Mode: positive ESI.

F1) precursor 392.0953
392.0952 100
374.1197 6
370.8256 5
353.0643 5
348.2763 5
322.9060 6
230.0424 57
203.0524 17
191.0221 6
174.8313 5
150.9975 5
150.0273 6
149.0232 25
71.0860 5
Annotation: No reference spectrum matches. Formula: undetermined. Mass differences fit C6H10O5 to 230.0424. Low-mass fragments fit 71.0860 C5H11+. RT = 28 s

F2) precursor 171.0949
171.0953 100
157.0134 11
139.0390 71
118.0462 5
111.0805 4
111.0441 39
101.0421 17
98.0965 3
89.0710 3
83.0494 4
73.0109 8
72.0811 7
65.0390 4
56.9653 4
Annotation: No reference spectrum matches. Formula: undetermined. Low-mass fragments fit 72.0811 C4H10N+, 65.0390 C5H5+. RT = 42 s

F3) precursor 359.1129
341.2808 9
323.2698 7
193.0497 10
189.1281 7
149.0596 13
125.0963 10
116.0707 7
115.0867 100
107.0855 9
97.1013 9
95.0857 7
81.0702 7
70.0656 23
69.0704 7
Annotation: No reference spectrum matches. Formula: undetermined. Low-mass fragments fit 125.0963 C8H13O+, 116.0707 C5H10NO2+, 115.0867 C5H11N2O+, 107.0855 C8H11+, 97.1013 C7H13+, 95.0857 C7H11+, 81.0702 C6H9+, 70.0656 C4H8N+, 69.0704 C5H9+. Possible markers: 70.0656 (proline immonium). RT = 254 s

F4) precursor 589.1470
589.1461 14 C30H30KO10+ precursor
529.3711 100
193.9433 8
177.1121 11 C8H17O4+
133.0860 24 C6H13O3+
121.0648 10 C8H9O+
93.0702 9 C7H9+
91.0542 9 C7H7+
89.0599 49 C4H9O2+
87.0443 10 C4H7O2+
73.0656 8 C4H9O+
71.0860 14 C5H11+
69.0703 10 C5H9+
57.0705 15 C4H9+
Annotation: C30H30KO10+; most likely C30H30O10 as [M+K]+. No structure assigned. Another ion of the same compound would help confirm this. RT = 322 s

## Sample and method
Organism: Homo sapiens
MS platform: Q Exactive
Preparation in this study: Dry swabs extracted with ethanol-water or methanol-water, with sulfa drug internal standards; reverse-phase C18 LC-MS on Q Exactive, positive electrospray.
Sample metadata: time: day 9; material: saliva swab; extract: methanol-water (4:1); method: C18 reverse phase, positive ESI, Q Exactive; clinical group: Staphylococcus aureus device infection; treatment: bacteriophage therapy with antibiotics
Data set: Bacteriophage
